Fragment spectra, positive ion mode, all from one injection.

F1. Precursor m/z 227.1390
(55.0547 4.1) <C4H7+>
(57.0703 3.3)
(69.0702 52.4) <C5H9+>
(86.0964 5.6) <C5H12N+>
(87.0190 10.0) <C2H3N2O2+>
(111.1169 8.4) <C8H15+>
(139.1117 100.0) <C9H15O+>
(140.1149 3.7)
(156.1380 5.7) <C9H18NO+>
(157.0603 7.1) <C6H9N2O3+>
Call: Tentatively pentobarbital, CCCC(C)C1(CC)C(=O)NC(=O)NC1=O (C11H18N2O3, [M+H]+). Class: Diazines. Estimated probability 0.66. RT 4.2 min.
Ranked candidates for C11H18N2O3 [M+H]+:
0.66 pentobarbital, CCCC(C)C1(CC)C(=O)NC(=O)NC1=O
0.20 Amobarbital, CCC1(CCC(C)C)C(=O)N=C(O)NC1=O
0.14 something else

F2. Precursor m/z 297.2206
(81.0700 10.2) <C6H9+>
(95.0852 8.1) <C7H11+>
(105.0695 11.3) <C8H9+>
(121.1010 7.3) <C9H13+>
(145.1024 7.8)
(232.9283 29.7)
(250.9369 12.2)
(253.1927 9.0)
(279.2102 27.9) <C21H27+>
(297.2202 100.0) <C21H29O+ precursor>
Call: Tentative composition C21H29O+. Estimated probability 0.71. RT 4.3 min.
Ranked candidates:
0.14 Alfaxalone, CC(=O)C1CCC2C3CCC4CC(O)CCC4(C)C3C(=O)CC12C as [M+H-2H2O]+
0.05 C=C1C=C2C=CC3C(CCC4(C)C(=O)CCC34)C2CC1CC as [M+H]+
0.04 C=CC1=CC=C2C3CCC4CCCCC4(C)C3C(=O)CC12C as [M+H]+
0.77 something else

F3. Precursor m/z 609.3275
(124.0758 8.9) <C7H10NO+>
(180.1019 100.0) <C10H14NO2+>
(181.1051 10.7)
(303.1699 33.7) <C17H23N2O3+>
(304.1731 5.1)
Call: Tentative composition C33H45N4O7+. Class: Tetrapyrroles and derivatives. Estimated probability 0.87. RT 4.2 min.

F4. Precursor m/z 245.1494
(57.0703 9.0) <C4H9+>
(61.0401 70.6)
(69.0702 61.2) <C5H9+>
(71.0858 14.9) <C5H11+>
(111.1168 38.3) <C8H15+>
(139.1117 100.0) <C9H15O+>
(156.1385 23.4) <C9H18NO+>
(157.1224 21.4) <C9H17O2+>
(199.1439 9.6) <C10H19N2O2+>
(227.1388 11.2) <C11H19N2O3+>
Call: Tentatively 2-(carbamoylcarbamoyl)-2-ethyl-3-methylhexanoic acid, CCCC(C)C(CC)(C(=O)O)C(=O)NC(N)=O (C11H20N2O4, [M+H]+). Estimated probability 0.67. RT 4.2 min.
Ranked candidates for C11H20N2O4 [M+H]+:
0.67 2-(carbamoylcarbamoyl)-2-ethyl-3-methylhexanoic acid, CCCC(C)C(CC)(C(=O)O)C(=O)NC(N)=O
0.33 something else

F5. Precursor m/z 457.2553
(256.8516 3.1)
(436.2118 3.2)
(439.2454 30.2) <C25H36NaO5+>
(457.2541 100.0) <C25H38NaO6+ precursor>
Call: Tentative composition C25H38NaO6+. Estimated probability 0.85. RT 4.2 min.

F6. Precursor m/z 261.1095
(93.0701 9.3) <C7H9+>
(95.0853 10.5) <C7H11+>
(107.0851 7.3) <C8H11+>
(121.1011 12.4) <C9H13+>
(133.1014 6.4) <C10H13+>
(135.1171 10.9) <C10H15+>
(145.1019 6.3) <C11H13+>
(147.1175 8.3) <C11H15+>
(243.2097 6.9)
(261.1091 100.0) <C13H18NaO4+ precursor>
Call: Tentative composition C13H18NaO4+. Estimated probability 0.56. RT 4.4 min.
Ranked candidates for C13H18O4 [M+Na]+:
0.13 3-(carboxymethyl)adamantane-1-carboxylic acid, O=C(O)CC12CC3CC(C1)CC(C(=O)O)(C3)C2
0.87 something else

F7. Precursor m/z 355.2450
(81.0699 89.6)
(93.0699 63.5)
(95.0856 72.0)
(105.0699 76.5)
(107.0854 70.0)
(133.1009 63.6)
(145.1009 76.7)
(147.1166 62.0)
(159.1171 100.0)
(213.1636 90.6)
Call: Tentative formulas, best first: C18H36NaO5+ 0.11. By mass alone: 159.1171 C12H15+, 147.1166 C11H15+, 145.1009 C11H13+, 133.1009 C10H13+, 107.0854 C8H11+, 105.0699 C8H9+, 95.0856 C7H11+, 93.0699 C7H9+, 81.0699 C6H9+. RT 4.4 min.

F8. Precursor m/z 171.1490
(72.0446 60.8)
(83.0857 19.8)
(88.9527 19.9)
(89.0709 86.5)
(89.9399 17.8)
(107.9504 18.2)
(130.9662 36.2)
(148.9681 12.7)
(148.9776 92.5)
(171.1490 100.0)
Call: Tentative composition C9H19N2O+. RT 4.4 min.

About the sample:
Sample origin: Rattus
Acquired on: Q Exactive
Preparation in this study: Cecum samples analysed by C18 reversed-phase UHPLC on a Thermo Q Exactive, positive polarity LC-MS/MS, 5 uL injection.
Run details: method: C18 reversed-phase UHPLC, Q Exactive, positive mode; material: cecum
Project: SEED - Rat Cecum
Tags: SEED, CMI, rat, cecum
